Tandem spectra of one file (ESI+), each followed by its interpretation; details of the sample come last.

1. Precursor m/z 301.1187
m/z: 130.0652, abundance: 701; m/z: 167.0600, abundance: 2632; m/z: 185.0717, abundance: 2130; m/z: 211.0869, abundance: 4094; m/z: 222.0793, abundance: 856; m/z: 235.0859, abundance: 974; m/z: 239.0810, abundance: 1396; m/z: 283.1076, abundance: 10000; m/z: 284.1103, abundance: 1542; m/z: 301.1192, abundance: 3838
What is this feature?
Tentatively 3,4,5-trihydroxy-1-(9H-pyrido[3,4-b]indol-1-yl)pentan-1-one, O=C(CC(O)C(O)CO)c1nccc2c1[nH]c1ccccc12 (C16H16N2O4, [M+H]+). Observed at 4.2 min.
Assigned peaks: m/z 130.0652 C9H8N+ | m/z 167.0600 C11H7N2+ | m/z 185.0717 C11H9N2O+ | m/z 211.0869 C13H11N2O+ (C3H6O3 lost) | m/z 235.0859 C15H11N2O+ (CH6O3 lost) | m/z 239.0810 C14H11N2O2+ (C2H6O2 lost) | m/z 283.1076 C16H15N2O3+ (H2O lost) | m/z 301.1192 C16H17N2O4+ (precursor)
Structure candidates for C16H16N2O4 [M+H]+, most likely first: 3,4,5-trihydroxy-1-(9H-pyrido[3,4-b]indol-1-yl)pentan-1-one, O=C(CC(O)C(O)CO)c1nccc2c1[nH]c1ccccc12: 54% | 3,4,5-trihydroxy-2-(9H-pyrido[3,4-b]indol-1-yl)pentanal, O=CC(c1nccc2c1[nH]c1ccccc12)C(O)C(O)CO: 4% | other: 42%

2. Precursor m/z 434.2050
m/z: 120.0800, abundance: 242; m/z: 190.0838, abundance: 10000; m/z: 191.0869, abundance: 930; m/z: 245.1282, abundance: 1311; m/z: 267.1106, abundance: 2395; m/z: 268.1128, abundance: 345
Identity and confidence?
No confident formula. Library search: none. Observed at 4.2 min.

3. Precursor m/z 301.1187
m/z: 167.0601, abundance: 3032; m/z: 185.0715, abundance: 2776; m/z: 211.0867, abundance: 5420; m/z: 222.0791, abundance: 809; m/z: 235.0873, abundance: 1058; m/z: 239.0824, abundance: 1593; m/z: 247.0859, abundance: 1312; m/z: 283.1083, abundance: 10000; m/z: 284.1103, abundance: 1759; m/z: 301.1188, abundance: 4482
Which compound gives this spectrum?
Tentatively 3,4,5-trihydroxy-1-(9H-pyrido[3,4-b]indol-1-yl)pentan-1-one, O=C(CC(O)C(O)CO)c1nccc2c1[nH]c1ccccc12 (C16H16N2O4, [M+H]+). Observed at 4.2 min.
Assigned peaks: m/z 167.0601 C11H7N2+ | m/z 185.0715 C11H9N2O+ | m/z 211.0867 C13H11N2O+ (C3H6O3 lost) | m/z 235.0873 C15H11N2O+ (CH6O3 lost) | m/z 239.0824 C14H11N2O2+ (C2H6O2 lost) | m/z 247.0859 C16H11N2O+ (3 H2O lost) | m/z 283.1083 C16H15N2O3+ (H2O lost) | m/z 301.1188 C16H17N2O4+ (precursor)
Structure candidates for C16H16N2O4 [M+H]+, most likely first: 3,4,5-trihydroxy-1-(9H-pyrido[3,4-b]indol-1-yl)pentan-1-one, O=C(CC(O)C(O)CO)c1nccc2c1[nH]c1ccccc12: 55% | 3,4,5-trihydroxy-2-(9H-pyrido[3,4-b]indol-1-yl)pentanal, O=CC(c1nccc2c1[nH]c1ccccc12)C(O)C(O)CO: 4% | other: 41%

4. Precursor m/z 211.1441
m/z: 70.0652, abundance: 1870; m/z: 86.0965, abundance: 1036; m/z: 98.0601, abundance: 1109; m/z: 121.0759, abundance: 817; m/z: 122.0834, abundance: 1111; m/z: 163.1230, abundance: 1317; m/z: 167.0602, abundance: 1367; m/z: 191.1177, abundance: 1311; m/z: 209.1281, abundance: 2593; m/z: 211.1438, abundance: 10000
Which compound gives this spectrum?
The ion is C11H19N2O2+. Observed at 4.2 min.
Assigned peaks: m/z 70.0652 C4H8N+ | m/z 86.0965 C5H12N+ | m/z 98.0601 C5H8NO+ | m/z 121.0759 C7H9N2+ (C4H10O2 lost) | m/z 122.0834 C7H10N2+• | m/z 163.1230 C10H15N2+ (CH4O2 lost) | m/z 211.1438 C11H19N2O2+ (precursor)

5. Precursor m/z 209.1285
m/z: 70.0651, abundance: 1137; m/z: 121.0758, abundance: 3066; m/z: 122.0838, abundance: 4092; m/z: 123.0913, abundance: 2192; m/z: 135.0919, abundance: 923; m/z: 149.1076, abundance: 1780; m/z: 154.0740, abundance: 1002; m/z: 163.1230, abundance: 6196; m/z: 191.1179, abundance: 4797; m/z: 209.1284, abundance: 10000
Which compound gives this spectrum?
Tentative composition C11H17N2O2+. A better scan would help confirm this. Observed at 4.4 min.
Assigned peaks: m/z 70.0651 C4H8N+ | m/z 121.0758 C7H9N2+ (C4H8O2 lost) | m/z 122.0838 C7H10N2+• | m/z 123.0913 C7H11N2+ (C4H6O2 lost) | m/z 135.0919 C8H11N2+ (C3H6O2 lost) | m/z 149.1076 C9H13N2+ (C2H4O2 lost) | m/z 154.0740 C7H10N2O2+• | m/z 163.1230 C10H15N2+ (CH2O2 lost) | m/z 191.1179 C11H15N2O+ (H2O lost) | m/z 209.1284 C11H17N2O2+ (precursor)

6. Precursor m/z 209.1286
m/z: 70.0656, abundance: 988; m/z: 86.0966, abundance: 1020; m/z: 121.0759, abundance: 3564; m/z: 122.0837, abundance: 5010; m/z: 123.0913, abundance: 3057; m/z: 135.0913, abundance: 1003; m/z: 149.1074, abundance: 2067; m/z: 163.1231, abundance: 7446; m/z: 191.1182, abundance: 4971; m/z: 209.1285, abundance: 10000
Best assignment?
Tentative composition C11H17N2O2+. A better scan would help confirm this. Observed at 4.5 min.
Assigned peaks: m/z 70.0656 C4H8N+ | m/z 86.0966 C5H12N+ | m/z 121.0759 C7H9N2+ (C4H8O2 lost) | m/z 122.0837 C7H10N2+• | m/z 123.0913 C7H11N2+ (C4H6O2 lost) | m/z 135.0913 C8H11N2+ (C3H6O2 lost) | m/z 149.1074 C9H13N2+ (C2H4O2 lost) | m/z 163.1231 C10H15N2+ (CH2O2 lost) | m/z 191.1182 C11H15N2O+ (H2O lost) | m/z 209.1285 C11H17N2O2+ (precursor)

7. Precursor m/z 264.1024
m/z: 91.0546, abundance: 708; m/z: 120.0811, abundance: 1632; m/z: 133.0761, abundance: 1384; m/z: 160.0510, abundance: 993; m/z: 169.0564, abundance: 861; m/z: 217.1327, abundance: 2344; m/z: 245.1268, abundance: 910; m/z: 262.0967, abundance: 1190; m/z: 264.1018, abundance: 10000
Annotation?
Tentative composition C17H14NO2+. A better scan would help confirm this. Observed at 4.5 min.

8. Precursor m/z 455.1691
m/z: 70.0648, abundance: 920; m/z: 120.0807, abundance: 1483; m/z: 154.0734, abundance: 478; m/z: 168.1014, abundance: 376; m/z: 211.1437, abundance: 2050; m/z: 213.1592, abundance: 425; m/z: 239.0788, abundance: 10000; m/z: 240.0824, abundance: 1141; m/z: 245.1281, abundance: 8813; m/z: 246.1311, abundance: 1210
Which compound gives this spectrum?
Tentative composition C24H24N4NaO4+. Observed at 4.6 min.
Assigned peaks: m/z 70.0648 C4H8N+ | m/z 120.0807 C8H10N+ | m/z 245.1281 C14H17N2O2+

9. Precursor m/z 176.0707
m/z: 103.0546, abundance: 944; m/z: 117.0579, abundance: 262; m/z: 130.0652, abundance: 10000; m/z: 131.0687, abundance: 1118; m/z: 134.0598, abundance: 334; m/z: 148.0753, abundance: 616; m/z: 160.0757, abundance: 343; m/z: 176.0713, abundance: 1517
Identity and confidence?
Likely Indole-3-acetic acid, O=C(O)Cc1c[nH]c2ccccc12 (C10H9NO2, [M+H]+). Observed at 4.7 min.
Assigned peaks: m/z 103.0546 C8H7+ (C2H3NO2 lost) | m/z 130.0652 C9H8N+ indolylmethyl (quinolinium) | m/z 148.0753 C9H10NO+ (CO lost) | m/z 176.0713 C10H10NO2+ (precursor)
Structure candidates for C10H9NO2 [M+H]+, most likely first: Indole-3-acetic acid, O=C(O)Cc1c[nH]c2ccccc12: 71% | other: 29%

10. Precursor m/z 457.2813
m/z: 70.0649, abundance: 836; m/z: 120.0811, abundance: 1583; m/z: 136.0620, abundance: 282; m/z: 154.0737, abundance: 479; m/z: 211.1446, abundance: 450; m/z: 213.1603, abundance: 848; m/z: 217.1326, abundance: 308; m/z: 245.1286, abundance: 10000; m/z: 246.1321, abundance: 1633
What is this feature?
Fragments with one fitting formula: 120.0811 C8H10N+, 70.0649 C4H8N+. No confident formula. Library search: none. Observed at 4.8 min.

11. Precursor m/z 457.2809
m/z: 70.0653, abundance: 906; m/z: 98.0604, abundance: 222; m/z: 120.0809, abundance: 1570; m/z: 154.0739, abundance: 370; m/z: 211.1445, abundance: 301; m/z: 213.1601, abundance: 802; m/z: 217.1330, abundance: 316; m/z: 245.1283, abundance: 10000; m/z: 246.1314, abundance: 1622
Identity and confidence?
Tentative composition C25H37N4O4+. Another ion of the same compound would help confirm this. Observed at 4.8 min.
Assigned peaks: m/z 70.0653 C4H8N+ | m/z 120.0809 C8H10N+ | m/z 213.1601 C11H21N2O2+ | m/z 245.1283 C14H17N2O2+

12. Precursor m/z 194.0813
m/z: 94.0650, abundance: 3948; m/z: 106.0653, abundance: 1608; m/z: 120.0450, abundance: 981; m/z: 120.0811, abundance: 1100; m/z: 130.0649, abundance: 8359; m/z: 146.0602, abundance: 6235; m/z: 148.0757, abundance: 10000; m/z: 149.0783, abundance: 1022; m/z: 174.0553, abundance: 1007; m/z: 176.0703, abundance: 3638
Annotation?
Tentatively 4-(2-aminophenyl)-4-oxobutanoic acid, Nc1ccccc1C(=O)CCC(=O)O (C10H11NO3, [M+H]+). Observed at 4.8 min.
Assigned peaks: m/z 94.0650 C6H8N+ | m/z 106.0653 C7H8N+ (C3H4O3 lost) | m/z 120.0450 C7H6NO+ (C3H6O2 lost) | m/z 120.0811 C8H10N+ (C2H2O3 lost) | m/z 130.0649 C9H8N+ (CH2O2 + H2O lost) | m/z 146.0602 C9H8NO+ (CH4O2 lost) | m/z 148.0757 C9H10NO+ (CH2O2 lost) | m/z 176.0703 C10H10NO2+ (H2O lost)
Structure candidates for C10H11NO3 [M+H]+, most likely first: 4-(2-aminophenyl)-4-oxobutanoic acid, Nc1ccccc1C(=O)CCC(=O)O: 53% | other: 47%

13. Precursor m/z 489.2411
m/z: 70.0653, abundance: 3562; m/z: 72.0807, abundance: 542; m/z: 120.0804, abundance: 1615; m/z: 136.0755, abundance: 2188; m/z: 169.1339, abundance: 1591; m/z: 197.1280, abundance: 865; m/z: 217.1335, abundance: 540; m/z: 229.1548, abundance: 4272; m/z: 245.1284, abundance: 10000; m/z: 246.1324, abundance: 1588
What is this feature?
Fragments with one fitting formula: 169.1339 C9H17N2O+, 120.0804 C8H10N+, 72.0807 C4H10N+, 70.0653 C4H8N+. Tentative formulas, best first: C26H37N2O5S+ 0.23. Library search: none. Observed at 4.9 min.

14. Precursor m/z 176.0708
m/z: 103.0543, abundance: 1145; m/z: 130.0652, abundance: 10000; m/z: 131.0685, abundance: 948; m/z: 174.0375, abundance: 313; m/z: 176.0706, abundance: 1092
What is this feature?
Likely Indole-3-acetic acid, O=C(O)Cc1c[nH]c2ccccc12 (C10H9NO2, [M+H]+). Observed at 5.0 min.
Assigned peaks: m/z 103.0543 C8H7+ (C2H3NO2 lost) | m/z 130.0652 C9H8N+ indolylmethyl (quinolinium) | m/z 176.0706 C10H10NO2+ (precursor)
Structure candidates for C10H9NO2 [M+H]+, most likely first: Indole-3-acetic acid, O=C(O)Cc1c[nH]c2ccccc12: 71% | other: 29%

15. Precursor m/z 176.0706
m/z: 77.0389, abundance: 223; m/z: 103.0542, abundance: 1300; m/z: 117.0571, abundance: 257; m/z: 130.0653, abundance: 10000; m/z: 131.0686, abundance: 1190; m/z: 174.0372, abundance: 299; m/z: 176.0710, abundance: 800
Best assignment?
Likely Indole-3-acetic acid, O=C(O)Cc1c[nH]c2ccccc12 (C10H9NO2, [M+H]+). Class: Indoles and derivatives. Observed at 5.0 min.
Assigned peaks: m/z 103.0542 C8H7+ (C2H3NO2 lost) | m/z 130.0653 C9H8N+ indolylmethyl (quinolinium) | m/z 176.0710 C10H10NO2+ (precursor)
Structure candidates for C10H9NO2 [M+H]+, most likely first: Indole-3-acetic acid, O=C(O)Cc1c[nH]c2ccccc12: 71% | other: 29%

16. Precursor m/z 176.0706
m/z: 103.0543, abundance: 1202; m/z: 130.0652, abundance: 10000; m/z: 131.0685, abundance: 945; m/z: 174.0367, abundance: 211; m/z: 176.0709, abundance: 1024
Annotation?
Likely Indole-3-acetic acid, O=C(O)Cc1c[nH]c2ccccc12 (C10H9NO2, [M+H]+). Class: Indoles and derivatives. Observed at 5.0 min.
Assigned peaks: m/z 103.0543 C8H7+ (C2H3NO2 lost) | m/z 130.0652 C9H8N+ indolylmethyl (quinolinium) | m/z 176.0709 C10H10NO2+ (precursor)
Structure candidates for C10H9NO2 [M+H]+, most likely first: Indole-3-acetic acid, O=C(O)Cc1c[nH]c2ccccc12: 71% | other: 29%

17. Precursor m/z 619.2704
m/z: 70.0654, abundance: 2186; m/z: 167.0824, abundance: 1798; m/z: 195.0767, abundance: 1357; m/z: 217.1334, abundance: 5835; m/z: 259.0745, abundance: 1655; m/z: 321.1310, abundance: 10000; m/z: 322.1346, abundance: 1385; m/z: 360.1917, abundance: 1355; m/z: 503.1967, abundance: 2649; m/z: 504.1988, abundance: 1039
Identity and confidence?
Fragments with one fitting formula: 70.0654 C4H8N+. No confident formula. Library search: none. Observed at 5.1 min.

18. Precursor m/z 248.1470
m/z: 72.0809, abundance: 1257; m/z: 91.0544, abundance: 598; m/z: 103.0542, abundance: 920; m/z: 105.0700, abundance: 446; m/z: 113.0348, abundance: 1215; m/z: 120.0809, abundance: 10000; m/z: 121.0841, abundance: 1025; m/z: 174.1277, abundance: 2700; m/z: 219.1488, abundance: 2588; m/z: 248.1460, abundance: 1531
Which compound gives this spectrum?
Tentative composition C14H19N2O2+. The selected precursor is its M+1 isotope peak. Observed at 5.2 min.

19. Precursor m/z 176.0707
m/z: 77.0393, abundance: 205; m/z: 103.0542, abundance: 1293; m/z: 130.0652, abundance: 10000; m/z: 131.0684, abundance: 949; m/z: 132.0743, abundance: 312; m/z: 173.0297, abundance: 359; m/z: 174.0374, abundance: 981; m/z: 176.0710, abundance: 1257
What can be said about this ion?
Likely Indole-3-acetic acid, O=C(O)Cc1c[nH]c2ccccc12 (C10H9NO2, [M+H]+). Class: Indoles and derivatives. Observed at 5.2 min.
Assigned peaks: m/z 103.0542 C8H7+ (C2H3NO2 lost) | m/z 130.0652 C9H8N+ indolylmethyl (quinolinium) | m/z 176.0710 C10H10NO2+ (precursor)
Structure candidates for C10H9NO2 [M+H]+, most likely first: Indole-3-acetic acid, O=C(O)Cc1c[nH]c2ccccc12: 70% | other: 30%

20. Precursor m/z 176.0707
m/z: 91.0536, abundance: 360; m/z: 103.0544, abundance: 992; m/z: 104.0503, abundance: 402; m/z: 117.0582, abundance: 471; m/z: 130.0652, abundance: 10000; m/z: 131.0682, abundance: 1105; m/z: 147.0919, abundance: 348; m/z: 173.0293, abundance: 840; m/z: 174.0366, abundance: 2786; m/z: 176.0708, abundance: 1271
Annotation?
Tentatively Indole-3-acetic acid, O=C(O)Cc1c[nH]c2ccccc12 (C10H9NO2, [M+H]+). Observed at 5.3 min.
Assigned peaks: m/z 103.0544 C8H7+ (C2H3NO2 lost) | m/z 104.0503 C7H6N+ (C3H4O2 lost) | m/z 130.0652 C9H8N+ (CH2O2 lost) | m/z 176.0708 C10H10NO2+ (precursor)
Structure candidates for C10H9NO2 [M+H]+, most likely first: Indole-3-acetic acid, O=C(O)Cc1c[nH]c2ccccc12: 68% | other: 32%

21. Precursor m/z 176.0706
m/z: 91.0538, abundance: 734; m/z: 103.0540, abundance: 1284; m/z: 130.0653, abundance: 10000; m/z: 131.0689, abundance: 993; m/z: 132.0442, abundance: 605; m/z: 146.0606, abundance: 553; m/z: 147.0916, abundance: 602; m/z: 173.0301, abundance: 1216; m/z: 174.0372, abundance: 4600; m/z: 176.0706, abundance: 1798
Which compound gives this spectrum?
Tentatively Indole-3-acetic acid, O=C(O)Cc1c[nH]c2ccccc12 (C10H9NO2, [M+H]+). Observed at 5.3 min.
Assigned peaks: m/z 91.0538 C7H7+ (C3H3NO2 lost) | m/z 103.0540 C8H7+ (C2H3NO2 lost) | m/z 130.0653 C9H8N+ (CH2O2 lost) | m/z 132.0442 C8H6NO+ (C2H4O lost) | m/z 146.0606 C9H8NO+ (CH2O lost) | m/z 176.0706 C10H10NO2+ (precursor)
Structure candidates for C10H9NO2 [M+H]+, most likely first: Indole-3-acetic acid, O=C(O)Cc1c[nH]c2ccccc12: 67% | other: 33%

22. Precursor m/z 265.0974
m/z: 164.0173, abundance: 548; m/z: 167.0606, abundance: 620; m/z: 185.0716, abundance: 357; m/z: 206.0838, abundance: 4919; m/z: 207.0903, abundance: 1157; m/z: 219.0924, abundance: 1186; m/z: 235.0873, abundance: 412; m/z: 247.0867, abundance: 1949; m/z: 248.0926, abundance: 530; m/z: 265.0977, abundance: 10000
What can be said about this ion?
Likely Perlolyrine, OCc1ccc(-c2nccc3c2[nH]c2ccccc23)o1 (C16H12N2O2, [M+H]+). Observed at 5.3 min.
Assigned peaks: m/z 167.0606 C11H7N2+ (piece *c1nccc2c1[nH]c1ccccc12) | m/z 185.0716 C11H9N2O+ (C5H4O lost) | m/z 206.0838 C14H10N2+• | m/z 207.0903 C14H11N2+ (C2H2O2 lost) | m/z 219.0924 C15H11N2+ (CH2O2 lost) | m/z 235.0873 C15H11N2O+ (CH2O lost) | m/z 247.0867 C16H11N2O+ (H2O lost) | m/z 265.0977 C16H13N2O2+ (precursor)
Structure candidates for C16H12N2O2 [M+H]+, most likely first: Perlolyrine, OCc1ccc(-c2nccc3c2[nH]c2ccccc23)o1: 74% | other: 26%

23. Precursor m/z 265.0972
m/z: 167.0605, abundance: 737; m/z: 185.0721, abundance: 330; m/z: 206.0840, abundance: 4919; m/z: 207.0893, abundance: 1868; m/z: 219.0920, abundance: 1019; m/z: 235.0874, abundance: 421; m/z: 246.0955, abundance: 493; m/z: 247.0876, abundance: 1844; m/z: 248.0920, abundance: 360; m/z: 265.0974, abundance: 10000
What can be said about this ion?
Likely Perlolyrine, OCc1ccc(-c2nccc3c2[nH]c2ccccc23)o1 (C16H12N2O2, [M+H]+). Observed at 5.4 min.
Assigned peaks: m/z 167.0605 C11H7N2+ (piece *c1nccc2c1[nH]c1ccccc12) | m/z 206.0840 C14H10N2+• | m/z 219.0920 C15H11N2+ (CH2O2 lost) | m/z 235.0874 C15H11N2O+ (CH2O lost) | m/z 247.0876 C16H11N2O+ (H2O lost) | m/z 265.0974 C16H13N2O2+ (precursor)
Structure candidates for C16H12N2O2 [M+H]+, most likely first: Perlolyrine, OCc1ccc(-c2nccc3c2[nH]c2ccccc23)o1: 74% | other: 26%

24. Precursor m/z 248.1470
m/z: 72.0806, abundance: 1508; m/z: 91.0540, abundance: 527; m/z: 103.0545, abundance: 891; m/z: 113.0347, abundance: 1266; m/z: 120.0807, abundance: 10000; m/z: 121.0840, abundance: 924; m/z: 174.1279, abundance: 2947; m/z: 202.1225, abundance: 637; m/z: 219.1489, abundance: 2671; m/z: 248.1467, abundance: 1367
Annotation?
Tentative composition C14H19N2O2+. The selected precursor is its M+1 isotope peak. Observed at 5.4 min.

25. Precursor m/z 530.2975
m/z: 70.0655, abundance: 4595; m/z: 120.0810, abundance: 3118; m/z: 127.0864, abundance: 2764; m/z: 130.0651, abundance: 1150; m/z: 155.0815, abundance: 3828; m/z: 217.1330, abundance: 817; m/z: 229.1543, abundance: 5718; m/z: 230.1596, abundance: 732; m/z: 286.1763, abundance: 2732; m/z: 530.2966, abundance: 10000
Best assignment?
Tentatively CCC(C)C(NC(=O)C1CCCN1C(=O)CNC(=O)C1CCCN1C(=O)C(N)Cc1ccccc1)C(=O)O or a related isomer (C27H39N5O6, [M+H]+). Class: Polypeptides. Observed at 5.4 min.
Assigned peaks: m/z 70.0655 C4H8N+ | m/z 120.0810 C8H10N+ | m/z 127.0864 C6H11N2O+ | m/z 130.0651 C9H8N+ | m/z 155.0815 C7H11N2O2+ | m/z 217.1330 C13H17N2O+ | m/z 229.1543 C11H21N2O3+ | m/z 286.1763 C13H24N3O4+ | m/z 530.2966 C27H40N5O6+ (precursor)
Structure candidates for C27H39N5O6 [M+H]+, most likely first: CCC(C)C(NC(=O)C1CCCN1C(=O)CNC(=O)C1CCCN1C(=O)C(N)Cc1ccccc1)C(=O)O: 40% | CC(C)CC(NC(=O)C1CCCN1C(=O)CNC(=O)C1CCCN1C(=O)C(N)Cc1ccccc1)C(=O)O (in silico): 4% | other: 56%

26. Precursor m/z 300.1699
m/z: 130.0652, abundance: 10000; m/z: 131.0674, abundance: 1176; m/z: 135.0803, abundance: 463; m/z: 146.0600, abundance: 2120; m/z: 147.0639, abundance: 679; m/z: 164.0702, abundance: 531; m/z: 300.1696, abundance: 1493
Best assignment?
Ion C17H22N3O2+, likely [M+H]+ of C17H21N3O2; structure open. Observed at 5.5 min.
Assigned peaks: m/z 130.0652 C9H8N+ | m/z 135.0803 C9H11O+ | m/z 146.0600 C9H8NO+ | m/z 164.0702 C9H10NO2+ | m/z 300.1696 C17H22N3O2+ (precursor)

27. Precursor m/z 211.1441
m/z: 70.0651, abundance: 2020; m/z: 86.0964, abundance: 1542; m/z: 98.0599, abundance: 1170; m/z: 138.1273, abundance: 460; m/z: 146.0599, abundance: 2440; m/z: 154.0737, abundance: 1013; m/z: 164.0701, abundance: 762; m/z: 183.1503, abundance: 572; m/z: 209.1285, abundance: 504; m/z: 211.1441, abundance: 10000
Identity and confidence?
The ion is C11H19N2O2+. Observed at 5.6 min.
Assigned peaks: m/z 70.0651 C4H8N+ | m/z 86.0964 C5H12N+ | m/z 98.0599 C5H8NO+ | m/z 138.1273 C9H16N+ (C2H3NO2 lost) | m/z 154.0737 C7H10N2O2+• | m/z 211.1441 C11H19N2O2+ (precursor)

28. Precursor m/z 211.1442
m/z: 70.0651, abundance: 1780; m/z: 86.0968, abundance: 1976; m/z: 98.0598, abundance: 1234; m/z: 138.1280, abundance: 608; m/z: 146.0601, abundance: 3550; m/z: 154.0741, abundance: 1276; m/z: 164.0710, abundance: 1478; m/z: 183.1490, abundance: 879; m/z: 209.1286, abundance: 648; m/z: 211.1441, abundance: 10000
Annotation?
The ion is C11H19N2O2+. Class: Carboxylic acids and derivatives. Observed at 5.6 min.
Assigned peaks: m/z 70.0651 C4H8N+ | m/z 86.0968 C5H12N+ | m/z 98.0598 C5H8NO+ | m/z 138.1280 C9H16N+ (C2H3NO2 lost) | m/z 154.0741 C7H10N2O2+• | m/z 183.1490 C10H19N2O+ (CO lost) | m/z 211.1441 C11H19N2O2+ (precursor)

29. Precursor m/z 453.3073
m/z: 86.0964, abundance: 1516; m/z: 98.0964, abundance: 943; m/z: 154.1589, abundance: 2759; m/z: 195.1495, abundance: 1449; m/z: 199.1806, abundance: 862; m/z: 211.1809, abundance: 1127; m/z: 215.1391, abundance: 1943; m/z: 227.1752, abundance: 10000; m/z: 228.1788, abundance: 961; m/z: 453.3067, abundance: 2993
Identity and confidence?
Ion C23H41N4O5+, likely [M+H]+ of C23H40N4O5; structure open. Observed at 5.6 min.
Assigned peaks: m/z 86.0964 C5H12N+ | m/z 98.0964 C6H12N+ | m/z 154.1589 C10H20N+ | m/z 195.1495 C11H19N2O+ | m/z 199.1806 C11H23N2O+ | m/z 211.1809 C12H23N2O+ | m/z 215.1391 C10H19N2O3+ | m/z 227.1752 C12H23N2O2+ | m/z 453.3067 C23H41N4O5+ (precursor)

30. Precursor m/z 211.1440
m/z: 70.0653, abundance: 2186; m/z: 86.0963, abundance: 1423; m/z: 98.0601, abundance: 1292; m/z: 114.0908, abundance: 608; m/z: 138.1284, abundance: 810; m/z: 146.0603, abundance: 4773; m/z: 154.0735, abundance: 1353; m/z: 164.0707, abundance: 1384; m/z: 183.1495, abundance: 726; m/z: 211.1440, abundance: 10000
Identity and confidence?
The ion is C11H19N2O2+. Observed at 5.7 min.
Assigned peaks: m/z 70.0653 C4H8N+ | m/z 86.0963 C5H12N+ | m/z 98.0601 C5H8NO+ | m/z 114.0908 C6H12NO+ (C5H7NO lost) | m/z 138.1284 C9H16N+ (C2H3NO2 lost) | m/z 154.0735 C7H10N2O2+• | m/z 183.1495 C10H19N2O+ (CO lost) | m/z 211.1440 C11H19N2O2+ (precursor)

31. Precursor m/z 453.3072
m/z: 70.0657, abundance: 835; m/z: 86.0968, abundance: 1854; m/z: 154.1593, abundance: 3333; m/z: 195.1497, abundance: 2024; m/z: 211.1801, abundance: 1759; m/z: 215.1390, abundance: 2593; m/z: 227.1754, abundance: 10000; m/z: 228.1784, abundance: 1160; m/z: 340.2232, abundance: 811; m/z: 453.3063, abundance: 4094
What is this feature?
Ion C23H41N4O5+, likely [M+H]+ of C23H40N4O5; structure open. Observed at 5.7 min.
Assigned peaks: m/z 70.0657 C4H8N+ | m/z 86.0968 C5H12N+ | m/z 154.1593 C10H20N+ | m/z 195.1497 C11H19N2O+ | m/z 211.1801 C12H23N2O+ | m/z 215.1390 C10H19N2O3+ | m/z 227.1754 C12H23N2O2+ | m/z 340.2232 C17H30N3O4+ | m/z 453.3063 C23H41N4O5+ (precursor)

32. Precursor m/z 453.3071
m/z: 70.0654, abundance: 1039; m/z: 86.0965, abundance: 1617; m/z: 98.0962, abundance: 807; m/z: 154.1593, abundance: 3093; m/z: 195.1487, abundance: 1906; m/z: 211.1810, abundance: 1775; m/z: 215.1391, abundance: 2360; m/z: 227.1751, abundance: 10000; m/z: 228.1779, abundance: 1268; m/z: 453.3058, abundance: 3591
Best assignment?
Ion C23H41N4O5+, likely [M+H]+ of C23H40N4O5; structure open. Observed at 5.7 min.
Assigned peaks: m/z 70.0654 C4H8N+ | m/z 86.0965 C5H12N+ | m/z 98.0962 C6H12N+ | m/z 154.1593 C10H20N+ | m/z 195.1487 C11H19N2O+ | m/z 211.1810 C12H23N2O+ | m/z 215.1391 C10H19N2O3+ | m/z 227.1751 C12H23N2O2+ | m/z 453.3058 C23H41N4O5+ (precursor)

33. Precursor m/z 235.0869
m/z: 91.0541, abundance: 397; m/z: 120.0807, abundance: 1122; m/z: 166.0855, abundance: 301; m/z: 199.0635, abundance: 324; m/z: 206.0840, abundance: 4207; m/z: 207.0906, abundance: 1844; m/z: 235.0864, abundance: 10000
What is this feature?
Ion C15H11N2O+, likely [M+H]+ of C15H10N2O; structure open. A better scan would help confirm this. Observed at 5.8 min.
Assigned peaks: m/z 91.0541 C7H7+ | m/z 206.0840 C14H10N2+• | m/z 207.0906 C14H11N2+ (CO lost) | m/z 235.0864 C15H11N2O+ (precursor)

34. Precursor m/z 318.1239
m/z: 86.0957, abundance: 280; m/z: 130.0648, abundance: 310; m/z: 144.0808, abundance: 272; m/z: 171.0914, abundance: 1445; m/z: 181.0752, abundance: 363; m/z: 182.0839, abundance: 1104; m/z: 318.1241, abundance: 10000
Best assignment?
Tentative composition C19H16N3O2+. Observed at 5.9 min.
Assigned peaks: m/z 130.0648 C9H8N+ | m/z 144.0808 C10H10N+ | m/z 171.0914 C11H11N2+ | m/z 181.0752 C12H9N2+ | m/z 182.0839 C12H10N2+• | m/z 318.1241 C19H16N3O2+ (precursor)

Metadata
Species: Burkholderia
Acquired on: impact
Time: 48 h
Extract: ethyl acetate
Strain: Burkholderia cenocepacia K56-2
Medium: LB
Data set: Burkholderia trimethoprim LB
Tags: Burkholderia, Trimethoprim
